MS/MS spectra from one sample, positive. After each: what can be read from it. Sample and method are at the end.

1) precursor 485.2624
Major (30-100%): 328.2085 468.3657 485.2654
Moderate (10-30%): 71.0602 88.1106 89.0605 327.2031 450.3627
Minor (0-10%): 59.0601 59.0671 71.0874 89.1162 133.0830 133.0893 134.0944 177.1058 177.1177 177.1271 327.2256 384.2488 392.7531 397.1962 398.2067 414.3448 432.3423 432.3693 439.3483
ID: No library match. Formula: undetermined. Fragments with one fitting formula: 89.0605 C4H9O2+, 88.1106 C5H14N+, 71.0602 C3H7N2+. tR 67 s.

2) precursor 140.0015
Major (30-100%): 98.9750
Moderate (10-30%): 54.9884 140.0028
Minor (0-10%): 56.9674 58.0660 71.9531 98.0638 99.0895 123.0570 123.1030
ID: Reads as inorganic or metal-containing ion. tR 184 s.

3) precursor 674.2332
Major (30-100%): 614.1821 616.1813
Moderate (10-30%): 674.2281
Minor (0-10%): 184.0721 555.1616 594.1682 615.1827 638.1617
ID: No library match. Formula candidates: C29H40NO17+, score 0.20. tR 178 s.

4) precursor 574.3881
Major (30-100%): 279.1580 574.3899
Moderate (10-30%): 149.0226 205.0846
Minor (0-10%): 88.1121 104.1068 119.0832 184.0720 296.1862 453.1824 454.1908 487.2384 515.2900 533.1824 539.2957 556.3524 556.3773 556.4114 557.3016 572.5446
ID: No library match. Formula candidates: C30H57NO7P+, score 0.50; C37H52NO4+, score 0.25; C32H52N3O6+, score 0.13. The first would be C30H56NO7P as [M+H]+. Assuming C30H57NO7P+: fragments: 556.3773 C30H55NO6P+, 279.1580 C16H23O4+, 205.0846 C12H13O3+, 184.0720 C5H15NO4P+, 149.0226 C8H5O3+. tR 135 s.

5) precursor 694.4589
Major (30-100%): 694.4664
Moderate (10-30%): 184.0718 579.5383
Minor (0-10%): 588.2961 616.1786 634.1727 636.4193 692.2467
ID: Tentative composition C35H69NO10P+. tR 125 s.
Peaks:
m/z 184.0718 C5H15NO4P+
m/z 636.4193 C32H63NO9P+ (loss of C3H6O)
m/z 694.4664 precursor

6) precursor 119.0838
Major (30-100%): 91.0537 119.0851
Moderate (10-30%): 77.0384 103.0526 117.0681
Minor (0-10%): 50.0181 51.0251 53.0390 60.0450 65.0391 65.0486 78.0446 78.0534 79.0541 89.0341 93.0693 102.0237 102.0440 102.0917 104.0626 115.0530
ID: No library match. Formula: undetermined. Fragments with one fitting formula: 79.0541 C6H7+, 60.0450 C2H6NO+. tR 38 s.

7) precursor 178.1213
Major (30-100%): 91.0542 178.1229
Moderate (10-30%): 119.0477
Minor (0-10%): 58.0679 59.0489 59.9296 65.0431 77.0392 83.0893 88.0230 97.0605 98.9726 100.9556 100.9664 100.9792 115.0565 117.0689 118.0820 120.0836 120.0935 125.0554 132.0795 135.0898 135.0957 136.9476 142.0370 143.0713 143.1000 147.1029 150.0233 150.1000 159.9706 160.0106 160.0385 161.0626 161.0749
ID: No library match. Formula: undetermined. Losses from the precursor: C3H9N to 119.0477. Fragments with one fitting formula: 91.0542 C7H7+. tR 9 s.

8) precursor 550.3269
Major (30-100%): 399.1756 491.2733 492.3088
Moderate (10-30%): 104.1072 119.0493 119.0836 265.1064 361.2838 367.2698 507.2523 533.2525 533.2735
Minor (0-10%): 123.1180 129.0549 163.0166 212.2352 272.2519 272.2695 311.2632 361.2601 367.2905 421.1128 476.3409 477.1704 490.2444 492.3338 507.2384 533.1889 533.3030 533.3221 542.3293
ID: Tentative composition C30H49NO6P+. This ion alone may not settle the call. tR 69 s.

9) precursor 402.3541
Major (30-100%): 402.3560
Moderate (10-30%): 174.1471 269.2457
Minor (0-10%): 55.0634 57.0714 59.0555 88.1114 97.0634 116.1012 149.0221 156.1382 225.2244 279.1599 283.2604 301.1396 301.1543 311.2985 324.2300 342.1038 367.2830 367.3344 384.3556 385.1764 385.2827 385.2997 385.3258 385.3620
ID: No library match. Formula: undetermined. Losses from the precursor: NH3 to 385.3258. Fragments with one fitting formula: 88.1114 C5H14N+. tR 189 s.

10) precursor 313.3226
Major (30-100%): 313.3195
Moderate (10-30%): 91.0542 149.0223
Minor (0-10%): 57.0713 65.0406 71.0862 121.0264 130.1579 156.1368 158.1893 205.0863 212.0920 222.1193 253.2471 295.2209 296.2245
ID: Tentative composition C19H41N2O+. tR 176 s.
Peaks:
m/z 57.0713 C4H9+
m/z 91.0542 C7H7+
m/z 130.1579 C8H20N+ (loss of C11H21NO)
m/z 158.1893 C10H24N+ (loss of C9H17NO)
m/z 313.3195 precursor

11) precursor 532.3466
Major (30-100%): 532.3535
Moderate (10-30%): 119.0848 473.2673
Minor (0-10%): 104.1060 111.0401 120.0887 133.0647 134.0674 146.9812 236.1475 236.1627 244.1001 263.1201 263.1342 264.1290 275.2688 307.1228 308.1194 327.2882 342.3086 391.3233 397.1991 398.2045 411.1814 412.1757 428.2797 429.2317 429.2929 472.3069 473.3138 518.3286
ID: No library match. Formula: undetermined. Losses from the precursor: C3H9N to 473.2673. Fragments with one fitting formula: 104.1060 C5H14NO+. tR 139 s.

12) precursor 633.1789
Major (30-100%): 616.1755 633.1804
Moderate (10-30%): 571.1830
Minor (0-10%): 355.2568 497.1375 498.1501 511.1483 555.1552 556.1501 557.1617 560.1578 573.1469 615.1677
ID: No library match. Formula candidates: C25H33N2O17+, score 0.18. tR 205 s.

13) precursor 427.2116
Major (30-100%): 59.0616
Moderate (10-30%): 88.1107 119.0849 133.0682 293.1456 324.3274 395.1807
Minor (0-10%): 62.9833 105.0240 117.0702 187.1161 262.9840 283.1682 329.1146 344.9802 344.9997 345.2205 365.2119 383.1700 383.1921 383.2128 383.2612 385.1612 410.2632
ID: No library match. Formula: undetermined. Losses from the precursor: CH4O to 395.1807. Fragments with one fitting formula: 88.1107 C5H14N+, 59.0616 C2H7N2+. tR 64 s.

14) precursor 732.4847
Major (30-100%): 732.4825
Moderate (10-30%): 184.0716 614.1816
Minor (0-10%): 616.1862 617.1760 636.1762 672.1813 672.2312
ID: Tentative composition C38H71NO10P+. tR 176 s.

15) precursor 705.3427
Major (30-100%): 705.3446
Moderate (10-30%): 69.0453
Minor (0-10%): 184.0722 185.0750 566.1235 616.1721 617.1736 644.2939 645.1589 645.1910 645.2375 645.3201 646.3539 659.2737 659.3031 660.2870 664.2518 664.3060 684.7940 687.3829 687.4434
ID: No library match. Formula: undetermined. Losses from the precursor: C2H4O2 to 645.3201. Fragments with one fitting formula: 69.0453 C3H5N2+. tR 160 s.

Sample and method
Organism: Mus musculus
Run details: strain: C57BL/6; material: plasma; time: 24 weeks of age; treatment: high-fat diet
Study: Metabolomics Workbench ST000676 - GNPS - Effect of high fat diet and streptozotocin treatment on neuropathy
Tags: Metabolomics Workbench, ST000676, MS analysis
